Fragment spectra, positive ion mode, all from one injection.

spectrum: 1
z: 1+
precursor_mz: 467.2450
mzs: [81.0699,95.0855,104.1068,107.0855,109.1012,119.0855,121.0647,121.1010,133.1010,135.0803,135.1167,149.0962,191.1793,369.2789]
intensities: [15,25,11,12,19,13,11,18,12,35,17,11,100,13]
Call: Small ions: 135.1167 C10H15+, 121.1010 C9H13+, 109.1012 C8H13+, 95.0855 C7H11+, 81.0699 C6H9+. RT = 3.9 min

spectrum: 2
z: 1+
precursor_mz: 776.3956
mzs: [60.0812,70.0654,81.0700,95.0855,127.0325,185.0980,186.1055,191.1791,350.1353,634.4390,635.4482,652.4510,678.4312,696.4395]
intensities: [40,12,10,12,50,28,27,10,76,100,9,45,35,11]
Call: Precursor loses SO3 to 696.4395. Small ions: 95.0855 C7H11+, 81.0700 C6H9+, 70.0654 C4H8N+, 60.0812 C3H10N+. RT = 3.9 min

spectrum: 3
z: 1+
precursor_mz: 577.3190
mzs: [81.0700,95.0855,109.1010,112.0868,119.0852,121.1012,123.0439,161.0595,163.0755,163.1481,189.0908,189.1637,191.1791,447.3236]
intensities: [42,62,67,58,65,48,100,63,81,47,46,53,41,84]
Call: Small ions: 121.1012 C9H13+, 119.0852 C9H11+, 112.0868 C5H10N3+, 109.1010 C8H13+, 95.0855 C7H11+. RT = 3.9 min

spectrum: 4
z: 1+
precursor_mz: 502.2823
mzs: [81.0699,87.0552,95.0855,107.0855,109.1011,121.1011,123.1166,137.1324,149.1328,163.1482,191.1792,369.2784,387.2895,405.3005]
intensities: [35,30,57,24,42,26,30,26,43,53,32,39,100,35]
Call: Fragment formulas: 405.3005 C25H41O4+, 163.1482 C12H19+, 149.1328 C11H17+, 109.1011 C8H13+, 95.0855 C7H11+, 81.0699 C6H9+. Likely formula C25H40O7S ([M+NH4]+, ion C25H44NO7S+). RT = 3.9 min

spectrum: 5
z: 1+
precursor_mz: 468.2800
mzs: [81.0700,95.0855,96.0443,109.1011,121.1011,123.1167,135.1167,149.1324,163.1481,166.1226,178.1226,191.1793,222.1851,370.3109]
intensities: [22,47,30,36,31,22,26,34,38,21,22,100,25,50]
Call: Tentative composition C21H42NO10+. Another ion of the same compound would help confirm this. RT = 3.9 min

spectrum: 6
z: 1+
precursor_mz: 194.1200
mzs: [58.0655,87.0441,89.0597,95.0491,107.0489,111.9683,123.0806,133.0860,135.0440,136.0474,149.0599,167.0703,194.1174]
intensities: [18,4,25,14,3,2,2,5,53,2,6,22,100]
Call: Assigned ions: 135.0440 C8H7O2+, 95.0491 C6H7O+, 58.0655 C3H8N+. Likely formula C11H15NO2 ([M+H]+, ion C11H16NO2+). RT = 3.9 min

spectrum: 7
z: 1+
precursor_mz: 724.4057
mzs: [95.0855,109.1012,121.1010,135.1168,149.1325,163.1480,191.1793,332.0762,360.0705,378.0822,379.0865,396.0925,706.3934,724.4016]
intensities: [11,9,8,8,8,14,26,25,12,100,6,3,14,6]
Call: Precursor loses H2O to 706.3934. Tentative composition C34H62NO15+. This scan alone may not settle the call. RT = 4.0 min

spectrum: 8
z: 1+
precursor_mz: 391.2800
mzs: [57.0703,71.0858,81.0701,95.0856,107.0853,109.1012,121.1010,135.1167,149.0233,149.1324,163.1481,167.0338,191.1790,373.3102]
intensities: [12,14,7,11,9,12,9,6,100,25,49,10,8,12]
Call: Small ions: 163.1481 C12H19+, 149.1324 C11H17+, 109.1012 C8H13+, 71.0858 C5H11+, 57.0703 C4H9+. RT = 4.0 min

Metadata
Source given for the study: environmental samples
Instrument: Q Exactive
Preparation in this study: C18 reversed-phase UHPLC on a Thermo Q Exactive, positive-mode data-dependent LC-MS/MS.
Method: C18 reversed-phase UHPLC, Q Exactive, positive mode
Data set: EMP 500 Metabolomics
Tags: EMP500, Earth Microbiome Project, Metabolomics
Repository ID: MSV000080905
